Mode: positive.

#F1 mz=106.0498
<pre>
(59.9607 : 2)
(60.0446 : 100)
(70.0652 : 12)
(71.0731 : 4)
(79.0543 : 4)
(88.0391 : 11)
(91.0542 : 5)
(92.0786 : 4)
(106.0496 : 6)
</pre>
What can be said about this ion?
Tentatively SERINE, NC(CO)C(=O)O or a related isomer (C3H7NO3, [M+H]+). Confidence 0.63. tR 469 s.
Candidates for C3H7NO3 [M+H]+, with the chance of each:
- SERINE, NC(CO)C(=O)O, p=41%
- other, p=59%
Peak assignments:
- 60.0446: C2H6NO+
- 88.0391: C3H6NO2+
- 106.0496: C3H8NO3+ precursor

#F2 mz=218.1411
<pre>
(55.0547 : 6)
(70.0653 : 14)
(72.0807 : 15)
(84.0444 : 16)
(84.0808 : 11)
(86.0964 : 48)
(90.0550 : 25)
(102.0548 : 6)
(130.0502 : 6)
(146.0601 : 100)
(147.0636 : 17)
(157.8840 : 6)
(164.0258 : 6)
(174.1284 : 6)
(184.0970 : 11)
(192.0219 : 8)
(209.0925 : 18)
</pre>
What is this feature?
Small ions: 86.0964 C5H12N+, 84.0808 C5H10N+, 72.0807 C4H10N+, 70.0653 C4H8N+, 55.0547 C4H7+. Commonly read as 86.0964 (leucine or isoleucine immonium), though other structures fit. tR 472 s.

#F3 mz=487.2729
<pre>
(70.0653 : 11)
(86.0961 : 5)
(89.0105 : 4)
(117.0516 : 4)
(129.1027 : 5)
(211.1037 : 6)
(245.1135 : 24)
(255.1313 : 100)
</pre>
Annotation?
Tentative formulas, best first: C20H40N4NaO8+ 0.11. Small ions: 129.1027 C6H13N2O+, 86.0961 C5H12N+, 70.0653 C4H8N+. tR 468 s.

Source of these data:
Species: Homo sapiens
Sample metadata: method: LC-MS/MS positive, data-dependent MS2 setting IE1; material: vaginal fluid
Title: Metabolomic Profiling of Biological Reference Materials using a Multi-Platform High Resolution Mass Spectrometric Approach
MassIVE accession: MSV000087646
